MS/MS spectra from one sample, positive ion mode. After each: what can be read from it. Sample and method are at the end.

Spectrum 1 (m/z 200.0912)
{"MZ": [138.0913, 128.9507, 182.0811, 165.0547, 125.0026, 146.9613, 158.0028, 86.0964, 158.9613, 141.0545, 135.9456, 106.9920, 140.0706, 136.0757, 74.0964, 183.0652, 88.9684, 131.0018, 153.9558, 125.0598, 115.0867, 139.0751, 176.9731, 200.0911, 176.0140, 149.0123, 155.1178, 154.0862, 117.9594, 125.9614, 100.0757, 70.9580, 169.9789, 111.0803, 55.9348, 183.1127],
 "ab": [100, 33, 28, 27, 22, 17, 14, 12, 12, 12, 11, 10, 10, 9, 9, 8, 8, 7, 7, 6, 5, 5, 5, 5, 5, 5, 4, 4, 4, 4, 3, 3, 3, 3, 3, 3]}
Best ion formula, uncertain: C9H14NO4+. Another ion of the same compound would help confirm this. RT = 174 s.
Annotated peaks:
- 200.0911 C9H14NO4+ (precursor)
- 183.0652 C9H11O4+
- 182.0811 C9H12NO3+
- 165.0547 C9H9O3+
- 154.0862 C8H12NO2+
- 141.0545 C7H9O3+
- 140.0706 C7H10NO2+
- 139.0751 C8H11O2+
- 138.0913 C8H12NO+
- 136.0757 C8H10NO+
- 125.0598 C7H9O2+
- 86.0964 C5H12N+

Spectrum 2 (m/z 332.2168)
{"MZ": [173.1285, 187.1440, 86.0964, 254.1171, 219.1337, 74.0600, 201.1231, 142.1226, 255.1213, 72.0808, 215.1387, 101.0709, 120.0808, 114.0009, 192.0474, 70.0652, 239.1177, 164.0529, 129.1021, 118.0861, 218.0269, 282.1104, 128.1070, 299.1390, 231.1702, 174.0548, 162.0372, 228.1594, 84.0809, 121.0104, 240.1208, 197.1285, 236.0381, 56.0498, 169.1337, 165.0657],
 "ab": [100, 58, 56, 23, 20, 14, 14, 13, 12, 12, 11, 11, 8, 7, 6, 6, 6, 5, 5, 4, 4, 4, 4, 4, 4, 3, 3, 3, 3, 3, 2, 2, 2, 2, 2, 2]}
Ion C15H30N3O5+, likely [M+H]+ of C15H29N3O5; structure open. RT = 176 s.
Chance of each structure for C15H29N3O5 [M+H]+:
- Thr-Val-Leu, CC(C)CC(NC(=O)C(NC(=O)C(N)C(C)O)C(C)C)C(=O)O: 0.20
- Thr-Val-Ile, CCC(C)C(NC(=O)C(NC(=O)C(N)C(C)O)C(C)C)C(=O)O: 0.14
- none of these: 0.66
Annotated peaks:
- 219.1337 C9H19N2O4+
- 215.1387 C10H19N2O3+
- 201.1231 C9H17N2O3+
- 187.1440 C9H19N2O2+
- 173.1285 C8H17N2O2+
- 142.1226 C8H16NO+
- 129.1021 C6H13N2O+
- 128.1070 C7H14NO+
- 120.0808 C8H10N+
- 118.0861 C5H12NO2+
- 101.0709 C4H9N2O+
- 86.0964 C5H12N+
- 74.0600 C3H8NO+
- 72.0808 C4H10N+
- 70.0652 C4H8N+

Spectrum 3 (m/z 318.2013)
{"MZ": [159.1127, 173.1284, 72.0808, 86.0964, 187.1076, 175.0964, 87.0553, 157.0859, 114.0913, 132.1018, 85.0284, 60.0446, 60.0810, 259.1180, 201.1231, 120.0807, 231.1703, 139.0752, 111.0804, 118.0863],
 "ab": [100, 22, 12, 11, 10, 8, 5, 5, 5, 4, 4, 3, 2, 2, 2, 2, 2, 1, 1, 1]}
Ion C14H28N3O5+, likely [M+H]+ of C14H27N3O5; structure open. Class: Carboxylic acids and derivatives. RT = 176 s.
Chance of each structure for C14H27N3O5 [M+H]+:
- Ser-Val-Leu, CC(C)CC(NC(=O)C(NC(=O)C(N)CO)C(C)C)C(=O)O: 0.25
- Ser-Val-Ile, CCC(C)C(NC(=O)C(NC(=O)C(N)CO)C(C)C)C(=O)O: 0.12
- none of these: 0.63
Annotated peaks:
- 187.1076 C8H15N2O3+
- 175.0964 C8H15O4+
- 173.1284 C8H17N2O2+
- 159.1127 C7H15N2O2+
- 157.0859 C8H13O3+
- 114.0913 C6H12NO+
- 87.0553 C3H7N2O+
- 86.0964 C5H12N+
- 72.0808 C4H10N+

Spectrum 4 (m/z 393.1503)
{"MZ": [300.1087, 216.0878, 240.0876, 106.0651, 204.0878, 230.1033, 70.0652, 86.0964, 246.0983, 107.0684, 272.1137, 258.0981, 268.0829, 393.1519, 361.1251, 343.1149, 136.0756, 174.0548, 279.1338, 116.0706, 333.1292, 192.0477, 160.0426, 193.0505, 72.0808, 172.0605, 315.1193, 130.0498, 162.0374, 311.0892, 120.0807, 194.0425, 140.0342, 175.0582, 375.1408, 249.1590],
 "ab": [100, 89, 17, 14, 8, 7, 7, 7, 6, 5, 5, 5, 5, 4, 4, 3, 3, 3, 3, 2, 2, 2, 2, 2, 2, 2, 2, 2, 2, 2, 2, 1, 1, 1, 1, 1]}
[M+H]+ of C16H20N6O6; best candidate, uncertain: COC(=O)NC(C(=O)OC)C(O)Cc1c(C)nc2n(C)c3nc[nH]c3c(=O)n12. Class: Carboxylic acids and derivatives. RT = 177 s.
Chance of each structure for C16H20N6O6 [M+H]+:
- COC(=O)NC(C(=O)OC)C(O)Cc1c(C)nc2n(C)c3nc[nH]c3c(=O)n12: 0.65
- COC(=O)NC(CC(O)c1c(C)nc2n(C)c3nc[nH]c3c(=O)n12)C(=O)OC (in silico): 0.03
- none of these: 0.32
Annotated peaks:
- 393.1519 C16H21N6O6+ (precursor)
- 300.1087 C14H14N5O3+
- 268.0829 C13H10N5O2+
- 246.0983 C11H12N5O2+
- 240.0876 C12H10N5O+
- 230.1033 C11H12N5O+
- 216.0878 C10H10N5O+
- 204.0878 C9H10N5O+
- 106.0651 C7H8N+
- 86.0964 C5H12N+
- 70.0652 C4H8N+

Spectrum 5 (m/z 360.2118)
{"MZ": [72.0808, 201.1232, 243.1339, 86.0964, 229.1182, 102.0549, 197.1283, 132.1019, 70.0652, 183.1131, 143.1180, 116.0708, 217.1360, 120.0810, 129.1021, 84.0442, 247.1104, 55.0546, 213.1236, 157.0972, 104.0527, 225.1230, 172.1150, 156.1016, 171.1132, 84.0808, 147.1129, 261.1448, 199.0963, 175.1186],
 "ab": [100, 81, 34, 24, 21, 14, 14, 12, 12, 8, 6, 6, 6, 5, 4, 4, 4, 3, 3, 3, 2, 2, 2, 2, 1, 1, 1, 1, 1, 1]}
Ion C16H30N3O6+, likely [M+H]+ of C16H29N3O6; structure open. RT = 182 s.
Chance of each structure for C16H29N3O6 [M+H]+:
- Val-Glu-Ile, CCC(C)C(NC(=O)C(CCC(=O)O)NC(=O)C(N)C(C)C)C(=O)O: 0.07
- Glu-Val-Ile, CCC(C)C(NC(=O)C(NC(=O)C(N)CCC(=O)O)C(C)C)C(=O)O: 0.03
- none of these: 0.90
Annotated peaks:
- 243.1339 C11H19N2O4+
- 229.1182 C10H17N2O4+
- 201.1232 C9H17N2O3+
- 197.1283 C10H17N2O2+
- 183.1131 C9H15N2O2+
- 143.1180 C7H15N2O+
- 132.1019 C6H14NO2+
- 129.1021 C6H13N2O+
- 120.0810 C8H10N+
- 116.0708 C5H10NO2+
- 102.0549 C4H8NO2+
- 86.0964 C5H12N+
- 72.0808 C4H10N+
- 70.0652 C4H8N+

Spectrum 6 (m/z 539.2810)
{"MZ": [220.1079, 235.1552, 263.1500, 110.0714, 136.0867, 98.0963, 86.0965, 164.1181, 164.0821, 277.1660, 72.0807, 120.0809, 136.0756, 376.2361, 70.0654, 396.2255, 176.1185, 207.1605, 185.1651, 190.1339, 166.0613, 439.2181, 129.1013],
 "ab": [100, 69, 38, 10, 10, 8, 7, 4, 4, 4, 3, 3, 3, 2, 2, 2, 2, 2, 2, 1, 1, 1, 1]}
Best ion formula, uncertain: C24H39N6O8+. Another ion of the same compound would help confirm this. RT = 185 s.
Annotated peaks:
- 263.1500 C13H19N4O2+
- 235.1552 C12H19N4O+
- 220.1079 C11H14N3O2+
- 164.1181 C9H14N3+
- 136.0867 C7H10N3+
- 110.0714 C5H8N3+
- 98.0963 C6H12N+
- 86.0965 C5H12N+

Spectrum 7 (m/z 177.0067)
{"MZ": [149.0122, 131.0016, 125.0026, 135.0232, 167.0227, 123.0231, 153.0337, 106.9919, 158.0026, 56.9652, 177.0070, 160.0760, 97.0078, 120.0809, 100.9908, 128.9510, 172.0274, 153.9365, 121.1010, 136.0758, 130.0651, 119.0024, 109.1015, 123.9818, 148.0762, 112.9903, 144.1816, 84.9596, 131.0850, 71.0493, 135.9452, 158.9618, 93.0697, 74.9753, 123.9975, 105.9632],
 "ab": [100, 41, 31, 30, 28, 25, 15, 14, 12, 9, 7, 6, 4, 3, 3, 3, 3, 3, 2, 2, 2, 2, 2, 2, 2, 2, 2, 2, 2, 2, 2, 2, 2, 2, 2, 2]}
Reads as calcium adduct ion (CaC5H8NO2Na+). RT = 185 s

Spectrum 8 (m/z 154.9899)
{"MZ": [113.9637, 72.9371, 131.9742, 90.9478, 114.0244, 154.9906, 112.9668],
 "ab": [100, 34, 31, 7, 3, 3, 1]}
Likely inorganic or metal-containing ion. RT = 186 s

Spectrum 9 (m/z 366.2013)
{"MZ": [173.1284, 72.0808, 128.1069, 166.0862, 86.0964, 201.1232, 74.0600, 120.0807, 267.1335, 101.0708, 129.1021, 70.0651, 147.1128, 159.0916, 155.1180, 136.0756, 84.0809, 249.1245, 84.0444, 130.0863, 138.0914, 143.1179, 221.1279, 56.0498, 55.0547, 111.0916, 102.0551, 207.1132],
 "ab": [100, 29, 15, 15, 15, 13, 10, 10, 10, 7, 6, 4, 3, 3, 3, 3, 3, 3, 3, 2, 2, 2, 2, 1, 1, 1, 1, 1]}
Tentatively Thr-Val-Phe, CC(C)C(NC(=O)C(N)C(C)O)C(=O)NC(Cc1ccccc1)C(=O)O or a related isomer (C18H27N3O5, [M+H]+). Class: Polypeptides. RT = 188 s.
Chance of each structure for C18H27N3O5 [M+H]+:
- Val-Thr-Phe, CC(C)C(N)C(=O)NC(C(=O)NC(Cc1ccccc1)C(=O)O)C(C)O: 0.26
- Thr-Val-Phe, CC(C)C(NC(=O)C(N)C(C)O)C(=O)NC(Cc1ccccc1)C(=O)O: 0.08
- none of these: 0.66
Annotated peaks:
- 267.1335 C13H19N2O4+
- 201.1232 C9H17N2O3+
- 173.1284 C8H17N2O2+
- 166.0862 C9H12NO2+
- 129.1021 C6H13N2O+
- 128.1069 C7H14NO+
- 120.0807 C8H10N+
- 101.0708 C4H9N2O+
- 86.0964 C5H12N+
- 74.0600 C3H8NO+
- 72.0808 C4H10N+

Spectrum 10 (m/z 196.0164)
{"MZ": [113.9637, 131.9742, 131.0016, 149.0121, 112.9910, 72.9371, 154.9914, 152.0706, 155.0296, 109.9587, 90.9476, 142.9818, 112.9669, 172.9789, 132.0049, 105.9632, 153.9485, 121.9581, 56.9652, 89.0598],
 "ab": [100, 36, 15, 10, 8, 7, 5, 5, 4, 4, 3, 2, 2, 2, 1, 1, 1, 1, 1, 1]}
Reads as iron adduct ion (FeC6H10N3O+). RT = 188 s

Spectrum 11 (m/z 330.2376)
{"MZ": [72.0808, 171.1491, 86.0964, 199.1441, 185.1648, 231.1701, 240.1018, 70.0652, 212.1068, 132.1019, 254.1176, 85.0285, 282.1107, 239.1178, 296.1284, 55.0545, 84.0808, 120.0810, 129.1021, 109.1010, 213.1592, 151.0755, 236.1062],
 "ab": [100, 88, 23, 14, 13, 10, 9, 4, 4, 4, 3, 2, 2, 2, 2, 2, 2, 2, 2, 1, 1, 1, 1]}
Ion C16H32N3O4+, likely [M+H]+ of C16H31N3O4; structure open. RT = 189 s.
Chance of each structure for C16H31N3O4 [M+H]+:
- Val-Val-Leu, CC(C)CC(NC(=O)C(NC(=O)C(N)C(C)C)C(C)C)C(=O)O: 0.29
- Val-Val-Ile, CCC(C)C(NC(=O)C(NC(=O)C(N)C(C)C)C(C)C)C(=O)O: 0.18
- none of these: 0.53
Annotated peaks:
- 231.1701 C11H23N2O3+
- 199.1441 C10H19N2O2+
- 185.1648 C10H21N2O+
- 171.1491 C9H19N2O+
- 86.0964 C5H12N+
- 72.0808 C4H10N+
- 70.0652 C4H8N+

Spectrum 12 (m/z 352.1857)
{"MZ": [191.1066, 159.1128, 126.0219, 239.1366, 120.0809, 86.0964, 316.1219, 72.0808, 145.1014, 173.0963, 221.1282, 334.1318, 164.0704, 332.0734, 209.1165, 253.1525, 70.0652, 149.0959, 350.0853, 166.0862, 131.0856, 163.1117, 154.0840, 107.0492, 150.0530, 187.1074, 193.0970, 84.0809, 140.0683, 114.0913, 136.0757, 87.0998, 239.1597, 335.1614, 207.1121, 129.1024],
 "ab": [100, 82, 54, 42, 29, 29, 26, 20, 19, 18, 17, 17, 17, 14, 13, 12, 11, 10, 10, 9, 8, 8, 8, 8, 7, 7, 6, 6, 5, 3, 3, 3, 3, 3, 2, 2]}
Best ion formula, uncertain: C17H26N3O5+. RT = 190 s.
Chance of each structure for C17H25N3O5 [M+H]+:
- Ser-Val-Phe, CC(C)C(NC(=O)C(N)CO)C(=O)NC(Cc1ccccc1)C(=O)O: 0.08
- CC(C)C(NC(=O)C(O)CN)C(=O)NC(Cc1ccccc1)C(=O)O: 0.04
- none of these: 0.88
Annotated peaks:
- 221.1282 C12H17N2O2+
- 209.1165 C12H17O3+
- 193.0970 C10H13N2O2+
- 191.1066 C12H15O2+
- 187.1074 C8H15N2O3+
- 173.0963 C12H13O+
- 166.0862 C9H12NO2+
- 164.0704 C9H10NO2+
- 163.1117 C11H15O+
- 159.1128 C7H15N2O2+
- 149.0959 C10H13O+
- 145.1014 C11H13+
- 131.0856 C10H11+
- 120.0809 C8H10N+
- 107.0492 C7H7O+
- 86.0964 C5H12N+
- 84.0809 C5H10N+
- 72.0808 C4H10N+
- 70.0652 C4H8N+

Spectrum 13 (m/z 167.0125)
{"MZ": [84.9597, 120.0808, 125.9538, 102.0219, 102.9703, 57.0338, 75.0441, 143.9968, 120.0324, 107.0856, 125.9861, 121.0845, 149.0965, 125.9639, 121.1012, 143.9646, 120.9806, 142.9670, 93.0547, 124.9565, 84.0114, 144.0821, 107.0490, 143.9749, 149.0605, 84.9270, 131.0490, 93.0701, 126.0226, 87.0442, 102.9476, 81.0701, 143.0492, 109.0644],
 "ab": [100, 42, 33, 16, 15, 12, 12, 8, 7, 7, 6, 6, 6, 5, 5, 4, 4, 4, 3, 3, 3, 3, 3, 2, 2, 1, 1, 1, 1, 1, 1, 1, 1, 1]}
Reads as calcium adduct ion (CaC5H7N2O2+). This scan alone may not settle the call. RT = 191 s

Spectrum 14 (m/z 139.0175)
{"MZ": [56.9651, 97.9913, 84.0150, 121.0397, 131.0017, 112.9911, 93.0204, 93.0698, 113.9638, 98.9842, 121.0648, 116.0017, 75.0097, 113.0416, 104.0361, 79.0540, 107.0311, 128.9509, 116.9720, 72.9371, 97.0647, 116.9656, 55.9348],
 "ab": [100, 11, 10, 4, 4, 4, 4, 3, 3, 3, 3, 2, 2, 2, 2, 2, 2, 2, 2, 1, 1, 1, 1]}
Reads as calcium adduct ion (CaC4H7N2O+). RT = 193 s

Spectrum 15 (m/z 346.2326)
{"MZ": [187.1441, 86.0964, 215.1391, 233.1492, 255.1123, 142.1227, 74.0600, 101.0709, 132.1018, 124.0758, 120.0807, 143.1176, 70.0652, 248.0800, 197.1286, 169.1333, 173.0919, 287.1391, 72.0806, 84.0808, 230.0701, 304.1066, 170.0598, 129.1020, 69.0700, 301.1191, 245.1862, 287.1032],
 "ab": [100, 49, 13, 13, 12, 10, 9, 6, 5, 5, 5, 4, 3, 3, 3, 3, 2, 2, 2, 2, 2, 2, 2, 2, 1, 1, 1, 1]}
Tentatively Thr-Leu-Ile, CCC(C)C(NC(=O)C(CC(C)C)NC(=O)C(N)C(C)O)C(=O)O or a related isomer (C16H31N3O5, [M+H]+). Class: Polypeptides. RT = 193 s.
Chance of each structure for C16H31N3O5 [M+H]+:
- Thr-Ile-Ile, CCC(C)C(NC(=O)C(NC(=O)C(N)C(C)O)C(C)CC)C(=O)O: 0.13
- Thr-Ile-Leu, CCC(C)C(NC(=O)C(N)C(C)O)C(=O)NC(CC(C)C)C(=O)O: 0.07
- Thr-Leu-Ile, CCC(C)C(NC(=O)C(CC(C)C)NC(=O)C(N)C(C)O)C(=O)O: 0.05
- none of these: 0.75
Annotated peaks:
- 233.1492 C10H21N2O4+
- 215.1391 C10H19N2O3+
- 187.1441 C9H19N2O2+
- 143.1176 C7H15N2O+
- 142.1227 C8H16NO+
- 132.1018 C6H14NO2+
- 124.0758 C7H10NO+
- 120.0807 C8H10N+
- 101.0709 C4H9N2O+
- 86.0964 C5H12N+
- 74.0600 C3H8NO+

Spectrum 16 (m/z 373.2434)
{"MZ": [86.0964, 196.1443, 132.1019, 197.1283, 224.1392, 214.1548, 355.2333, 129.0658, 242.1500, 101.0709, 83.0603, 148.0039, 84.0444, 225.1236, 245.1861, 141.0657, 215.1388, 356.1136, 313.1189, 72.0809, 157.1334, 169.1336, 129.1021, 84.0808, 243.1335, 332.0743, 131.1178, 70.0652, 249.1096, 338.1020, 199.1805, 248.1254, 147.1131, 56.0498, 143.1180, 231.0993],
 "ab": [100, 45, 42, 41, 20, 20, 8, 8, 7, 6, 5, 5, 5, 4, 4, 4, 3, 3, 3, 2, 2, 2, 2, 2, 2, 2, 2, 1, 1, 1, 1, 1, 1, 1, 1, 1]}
Tentatively Gln-Leu-Ile, CCC(C)C(NC(=O)C(CC(C)C)NC(=O)C(N)CCC(N)=O)C(=O)O or a related isomer (C17H32N4O5, [M+H]+). Class: Carboxylic acids and derivatives. RT = 195 s.
Annotated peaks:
- 355.2333 C17H31N4O4+
- 245.1861 C12H25N2O3+
- 242.1500 C11H20N3O3+
- 225.1236 C11H17N2O3+
- 224.1392 C11H18N3O2+
- 214.1548 C10H20N3O2+
- 197.1283 C10H17N2O2+
- 196.1443 C10H18N3O+
- 132.1019 C6H14NO2+
- 129.0658 C5H9N2O2+
- 101.0709 C4H9N2O+
- 86.0964 C5H12N+
- 84.0444 C4H6NO+
- 83.0603 C4H7N2+

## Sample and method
Organism: Canis lupus
Acquired on: Q Exactive
Extract: 50% methanol
Material: feces
Method: LC-MS/MS, Q Exactive, DDA
Project: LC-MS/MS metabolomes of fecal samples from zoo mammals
Keywords: Feces
Repository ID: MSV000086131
